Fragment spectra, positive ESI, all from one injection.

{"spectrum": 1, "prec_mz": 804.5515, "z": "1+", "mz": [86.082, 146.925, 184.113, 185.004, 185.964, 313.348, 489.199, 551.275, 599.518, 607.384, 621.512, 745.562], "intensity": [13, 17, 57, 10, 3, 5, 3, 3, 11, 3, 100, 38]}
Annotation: The ion is C44H80NNaO8P+. A better scan would help confirm this. Observed at 1742 s.

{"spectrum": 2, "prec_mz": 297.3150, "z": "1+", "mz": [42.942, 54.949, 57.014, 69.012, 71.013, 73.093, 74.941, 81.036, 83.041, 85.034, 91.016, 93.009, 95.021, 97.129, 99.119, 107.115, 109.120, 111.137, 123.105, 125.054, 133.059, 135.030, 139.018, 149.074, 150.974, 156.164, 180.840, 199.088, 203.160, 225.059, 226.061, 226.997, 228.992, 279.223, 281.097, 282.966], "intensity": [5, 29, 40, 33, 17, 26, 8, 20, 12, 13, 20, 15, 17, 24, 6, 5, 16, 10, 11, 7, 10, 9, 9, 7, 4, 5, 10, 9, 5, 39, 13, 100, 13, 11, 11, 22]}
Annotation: Unassigned. Observed at 1744 s.

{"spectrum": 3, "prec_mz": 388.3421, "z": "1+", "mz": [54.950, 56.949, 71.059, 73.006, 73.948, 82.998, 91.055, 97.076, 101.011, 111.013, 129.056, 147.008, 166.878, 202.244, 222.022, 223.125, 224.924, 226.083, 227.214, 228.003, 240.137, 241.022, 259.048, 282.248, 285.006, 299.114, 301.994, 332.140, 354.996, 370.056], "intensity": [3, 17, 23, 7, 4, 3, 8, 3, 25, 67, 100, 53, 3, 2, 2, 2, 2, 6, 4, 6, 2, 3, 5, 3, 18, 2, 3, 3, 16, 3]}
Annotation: Ion formula probably C22H46NO4+. Observed at 1744 s.

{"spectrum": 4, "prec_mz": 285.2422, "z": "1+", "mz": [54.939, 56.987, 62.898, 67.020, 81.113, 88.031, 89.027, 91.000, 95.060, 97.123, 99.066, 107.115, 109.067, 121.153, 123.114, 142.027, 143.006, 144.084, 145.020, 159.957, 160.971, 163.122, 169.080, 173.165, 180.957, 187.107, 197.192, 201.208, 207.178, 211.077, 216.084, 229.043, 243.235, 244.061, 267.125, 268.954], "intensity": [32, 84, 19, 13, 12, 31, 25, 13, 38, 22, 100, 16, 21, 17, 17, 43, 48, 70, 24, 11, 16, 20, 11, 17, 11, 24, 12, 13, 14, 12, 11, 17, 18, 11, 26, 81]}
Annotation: No confident match or formula. Observed at 1747 s.

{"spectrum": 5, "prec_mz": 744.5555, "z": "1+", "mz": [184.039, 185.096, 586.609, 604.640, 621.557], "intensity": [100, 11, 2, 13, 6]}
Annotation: Candidate ion formulas, none certain: C48H74NO5+ (score 0.30, explains 67%). Observed at 1747 s.

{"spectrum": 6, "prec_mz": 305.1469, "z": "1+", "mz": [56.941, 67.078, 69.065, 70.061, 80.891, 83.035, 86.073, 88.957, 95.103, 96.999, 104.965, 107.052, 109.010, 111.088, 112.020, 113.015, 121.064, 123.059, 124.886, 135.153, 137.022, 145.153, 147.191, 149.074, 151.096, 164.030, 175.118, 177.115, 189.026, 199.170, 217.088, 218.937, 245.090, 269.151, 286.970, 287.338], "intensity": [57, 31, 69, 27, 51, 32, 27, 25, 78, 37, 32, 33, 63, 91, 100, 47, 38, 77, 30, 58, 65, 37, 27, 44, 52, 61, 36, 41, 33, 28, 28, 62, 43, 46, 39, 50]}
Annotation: Unassigned. Observed at 1748 s.

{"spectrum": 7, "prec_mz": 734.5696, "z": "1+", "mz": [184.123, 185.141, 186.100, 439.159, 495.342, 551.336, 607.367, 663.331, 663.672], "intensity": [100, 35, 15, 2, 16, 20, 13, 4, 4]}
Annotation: Ion formula probably C40H81NO8P+. This ion alone may not settle the call. Observed at 1748 s.

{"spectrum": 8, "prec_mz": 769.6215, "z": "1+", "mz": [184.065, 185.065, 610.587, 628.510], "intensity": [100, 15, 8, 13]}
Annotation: Likely the lipid SM 39:3;O2 (C44H85N2O6P, [M+H]+). A better scan would help confirm this. Confidence 0.80. Observed at 1749 s.

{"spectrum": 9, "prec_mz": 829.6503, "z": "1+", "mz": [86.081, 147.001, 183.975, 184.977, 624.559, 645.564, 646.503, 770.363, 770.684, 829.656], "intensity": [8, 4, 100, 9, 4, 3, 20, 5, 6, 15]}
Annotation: Ion formula probably C47H91NO8P+. What was isolated is the M+1 isotope of that ion. Observed at 1749 s.

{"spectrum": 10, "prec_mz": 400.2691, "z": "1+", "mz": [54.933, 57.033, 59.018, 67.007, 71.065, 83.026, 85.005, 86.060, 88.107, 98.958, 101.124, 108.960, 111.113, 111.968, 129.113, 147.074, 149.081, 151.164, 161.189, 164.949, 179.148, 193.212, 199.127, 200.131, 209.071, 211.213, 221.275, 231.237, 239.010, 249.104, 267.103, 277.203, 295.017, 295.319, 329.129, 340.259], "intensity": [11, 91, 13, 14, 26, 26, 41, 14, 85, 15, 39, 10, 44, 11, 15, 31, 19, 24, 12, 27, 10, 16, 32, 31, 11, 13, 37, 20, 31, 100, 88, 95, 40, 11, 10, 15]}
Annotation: No annotation. Observed at 1750 s.

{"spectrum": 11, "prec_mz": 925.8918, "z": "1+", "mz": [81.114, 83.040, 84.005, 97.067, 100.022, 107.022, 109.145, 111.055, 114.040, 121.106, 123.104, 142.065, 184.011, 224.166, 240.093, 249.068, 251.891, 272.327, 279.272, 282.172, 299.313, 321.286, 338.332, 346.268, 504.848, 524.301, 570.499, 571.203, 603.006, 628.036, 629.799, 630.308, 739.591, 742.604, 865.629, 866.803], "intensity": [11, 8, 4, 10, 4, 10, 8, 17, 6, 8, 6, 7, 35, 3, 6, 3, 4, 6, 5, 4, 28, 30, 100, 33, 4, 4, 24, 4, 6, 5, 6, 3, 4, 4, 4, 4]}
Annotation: No confident match or formula. Observed at 1751 s.

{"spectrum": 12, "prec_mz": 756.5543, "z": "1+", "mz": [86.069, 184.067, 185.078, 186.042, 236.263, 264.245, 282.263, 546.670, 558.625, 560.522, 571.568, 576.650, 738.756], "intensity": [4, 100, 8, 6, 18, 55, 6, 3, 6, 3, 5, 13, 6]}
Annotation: The ion is C42H79NO8P+. Much of the strong signal is not assigned to this ion. Observed at 1752 s.

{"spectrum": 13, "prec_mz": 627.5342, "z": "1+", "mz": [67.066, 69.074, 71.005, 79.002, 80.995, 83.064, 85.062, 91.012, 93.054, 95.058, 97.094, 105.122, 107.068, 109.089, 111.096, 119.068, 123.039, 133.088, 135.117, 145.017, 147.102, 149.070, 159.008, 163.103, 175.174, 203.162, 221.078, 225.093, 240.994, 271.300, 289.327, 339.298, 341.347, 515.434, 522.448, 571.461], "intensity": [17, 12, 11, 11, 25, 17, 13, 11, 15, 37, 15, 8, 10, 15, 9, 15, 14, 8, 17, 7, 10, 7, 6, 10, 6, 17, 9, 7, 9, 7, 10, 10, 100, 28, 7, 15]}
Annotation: Ion formula probably C41H71O4+. Observed at 1752 s.

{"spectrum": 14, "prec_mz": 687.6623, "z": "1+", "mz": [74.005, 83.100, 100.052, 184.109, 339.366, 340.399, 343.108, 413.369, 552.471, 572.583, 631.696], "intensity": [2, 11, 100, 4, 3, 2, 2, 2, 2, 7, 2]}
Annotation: Candidate ion formulas, none certain: C41H87N2O5+ (score 0.10, explains 38%). Observed at 1752 s.

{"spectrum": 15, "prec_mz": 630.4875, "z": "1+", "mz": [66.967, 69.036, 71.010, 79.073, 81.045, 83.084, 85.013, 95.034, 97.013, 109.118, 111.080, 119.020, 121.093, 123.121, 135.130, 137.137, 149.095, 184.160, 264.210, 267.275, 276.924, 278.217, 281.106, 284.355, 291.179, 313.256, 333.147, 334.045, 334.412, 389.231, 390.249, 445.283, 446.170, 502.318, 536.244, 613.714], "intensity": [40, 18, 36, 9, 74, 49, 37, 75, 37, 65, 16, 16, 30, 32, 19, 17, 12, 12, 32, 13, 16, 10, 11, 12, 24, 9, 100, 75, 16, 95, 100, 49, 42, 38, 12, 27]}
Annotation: Unassigned. Observed at 1753 s.

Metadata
Organism: Homo sapiens
Acquired on: Orbitrap Eclipse
This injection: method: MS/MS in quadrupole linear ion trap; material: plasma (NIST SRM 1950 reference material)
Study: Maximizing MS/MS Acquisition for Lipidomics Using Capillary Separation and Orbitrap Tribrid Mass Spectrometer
